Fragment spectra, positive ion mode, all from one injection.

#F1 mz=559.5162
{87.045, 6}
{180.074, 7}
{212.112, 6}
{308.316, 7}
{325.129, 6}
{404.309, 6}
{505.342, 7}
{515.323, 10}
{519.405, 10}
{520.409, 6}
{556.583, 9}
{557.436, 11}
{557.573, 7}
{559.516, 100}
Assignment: Tentative composition C34H68N2NaO2+. Another ion of the same compound would help confirm this. Retention 10.5 min.

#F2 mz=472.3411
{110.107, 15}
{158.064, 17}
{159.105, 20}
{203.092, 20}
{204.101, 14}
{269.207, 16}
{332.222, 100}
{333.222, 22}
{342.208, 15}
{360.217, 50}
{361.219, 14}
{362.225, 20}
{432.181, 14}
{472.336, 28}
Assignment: No formula scored well. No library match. Retention 10.5 min.

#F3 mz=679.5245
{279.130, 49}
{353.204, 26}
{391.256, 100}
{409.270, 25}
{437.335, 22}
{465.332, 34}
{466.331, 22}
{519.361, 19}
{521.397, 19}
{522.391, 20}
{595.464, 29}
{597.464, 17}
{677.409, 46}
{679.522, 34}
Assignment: No formula scored well. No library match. Retention 10.6 min.

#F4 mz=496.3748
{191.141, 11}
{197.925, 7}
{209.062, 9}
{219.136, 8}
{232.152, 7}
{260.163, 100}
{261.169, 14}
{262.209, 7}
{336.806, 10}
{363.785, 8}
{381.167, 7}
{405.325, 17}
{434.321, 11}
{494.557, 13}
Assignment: Tentative composition C27H50N3O5+. Retention 10.7 min.
Peak formulas, by exact mass: m/z 219.136 C9H19N2O4+

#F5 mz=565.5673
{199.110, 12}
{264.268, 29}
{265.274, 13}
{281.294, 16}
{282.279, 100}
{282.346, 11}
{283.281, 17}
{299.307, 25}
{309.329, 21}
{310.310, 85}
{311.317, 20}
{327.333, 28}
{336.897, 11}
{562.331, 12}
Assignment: Tentative composition C36H73N2O2+. Retention 10.9 min.
Possible structures for C36H72N2O2 [M+H]+ (probability): N-[2-(hexadecanoylamino)ethyl]octadecanamide, CCCCCCCCCCCCCCCCCC(=O)NCCNC(=O)CCCCCCCCCCCCCCC: 29%; N-[4-(hexadecanoylamino)butyl]hexadecanamide, CCCCCCCCCCCCCCCC(=O)NCCCCNC(=O)CCCCCCCCCCCCCCC: 8%; none of these: 63%
Peak formulas, by exact mass: m/z 310.310 C20H40NO+; m/z 309.329 C20H41N2+; m/z 299.307 C18H39N2O+; m/z 282.279 C18H36NO+; m/z 281.294 C18H37N2+; m/z 264.268 C18H34N+

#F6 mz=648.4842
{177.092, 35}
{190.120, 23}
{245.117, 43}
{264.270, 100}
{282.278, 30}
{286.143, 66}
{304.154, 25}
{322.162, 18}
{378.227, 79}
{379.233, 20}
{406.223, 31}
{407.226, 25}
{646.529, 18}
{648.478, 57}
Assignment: Tentative composition C38H66NO7+. Retention 10.9 min.
Peak formulas, by exact mass: m/z 648.478 C38H66NO7+ (precursor); m/z 406.223 C22H32NO6+; m/z 378.227 C21H32NO5+; m/z 322.162 C17H24NO5+; m/z 304.154 C17H22NO4+; m/z 286.143 C17H20NO3+; m/z 282.278 C18H36NO+; m/z 264.270 C18H34N+; m/z 245.117 C15H17O3+; m/z 177.092 C11H13O2+

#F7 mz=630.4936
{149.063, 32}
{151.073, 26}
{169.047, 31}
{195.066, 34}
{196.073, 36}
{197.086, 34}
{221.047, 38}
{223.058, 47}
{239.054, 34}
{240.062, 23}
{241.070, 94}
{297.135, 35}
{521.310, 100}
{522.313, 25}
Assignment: Tentative composition C35H68NO8+. Retention 10.9 min.

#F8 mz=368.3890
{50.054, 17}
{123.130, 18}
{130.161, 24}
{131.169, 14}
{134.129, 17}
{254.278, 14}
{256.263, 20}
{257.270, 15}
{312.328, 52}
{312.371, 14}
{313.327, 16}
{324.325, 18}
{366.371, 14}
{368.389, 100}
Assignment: Tentative composition C24H50NO+. Retention 11.0 min.

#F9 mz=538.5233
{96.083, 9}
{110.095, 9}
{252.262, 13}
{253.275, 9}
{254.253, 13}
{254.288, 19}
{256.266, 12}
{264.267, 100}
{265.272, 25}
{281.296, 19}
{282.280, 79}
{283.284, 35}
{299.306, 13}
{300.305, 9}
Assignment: Probably Cer 34:1;O2, C34H67NO3, as [M+H]+. Retention 11.0 min.
Peak formulas, by exact mass: m/z 282.280 C18H36NO+; m/z 264.267 C18H34N+; m/z 256.266 C16H34NO+

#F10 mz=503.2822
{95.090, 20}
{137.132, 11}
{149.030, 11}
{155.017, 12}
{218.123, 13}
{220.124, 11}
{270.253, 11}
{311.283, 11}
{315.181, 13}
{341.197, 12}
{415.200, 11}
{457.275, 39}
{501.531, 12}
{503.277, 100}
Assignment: Mass differences fit CH2O2 to 457.275. No formula scored well. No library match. Retention 11.2 min.

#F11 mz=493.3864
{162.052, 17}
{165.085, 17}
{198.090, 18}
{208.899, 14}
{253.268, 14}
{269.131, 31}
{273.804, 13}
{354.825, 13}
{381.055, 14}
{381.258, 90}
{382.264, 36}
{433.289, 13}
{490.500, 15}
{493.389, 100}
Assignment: Tentative composition C28H54NaO5+. A better scan would help confirm this. Retention 11.3 min.

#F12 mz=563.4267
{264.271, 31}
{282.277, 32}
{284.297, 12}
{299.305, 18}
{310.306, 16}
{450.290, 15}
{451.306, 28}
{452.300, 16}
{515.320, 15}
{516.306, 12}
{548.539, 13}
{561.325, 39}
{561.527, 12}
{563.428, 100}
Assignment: Tentative composition C29H59N2O8+. Retention 11.4 min.

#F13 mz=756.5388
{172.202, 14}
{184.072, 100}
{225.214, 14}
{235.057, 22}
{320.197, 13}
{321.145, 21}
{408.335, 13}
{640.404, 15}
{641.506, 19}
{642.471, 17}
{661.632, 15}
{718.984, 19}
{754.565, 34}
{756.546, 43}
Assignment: No formula scored well. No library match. Retention 11.4 min.

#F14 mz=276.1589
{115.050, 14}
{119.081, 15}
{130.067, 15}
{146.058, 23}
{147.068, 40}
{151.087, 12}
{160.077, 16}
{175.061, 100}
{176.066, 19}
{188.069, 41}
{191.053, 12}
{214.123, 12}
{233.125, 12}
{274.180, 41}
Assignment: Likely formula C16H21NO3 ([M+H]+, ion C16H22NO3+). Retention 11.5 min.

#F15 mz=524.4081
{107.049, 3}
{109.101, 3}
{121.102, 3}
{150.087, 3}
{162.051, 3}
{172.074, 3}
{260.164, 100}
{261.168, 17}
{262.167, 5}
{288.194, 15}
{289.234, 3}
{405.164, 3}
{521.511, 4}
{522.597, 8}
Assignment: Tentative composition C34H54NO3+. A better scan would help confirm this. Retention 11.5 min.
Peak formulas, by exact mass: m/z 288.194 C18H26NO2+; m/z 260.164 C16H22NO2+

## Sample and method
Organism listed for the study: Homo sapiens
Mass spectrometer: maXis
Preparation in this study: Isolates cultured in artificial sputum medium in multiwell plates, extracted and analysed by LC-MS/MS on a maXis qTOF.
Material: culture
Medium: artificial sputum medium
Dataset: CF Strains ASM Media
Keywords: Cystic Fibrosis, isolates, pathogen
Accession: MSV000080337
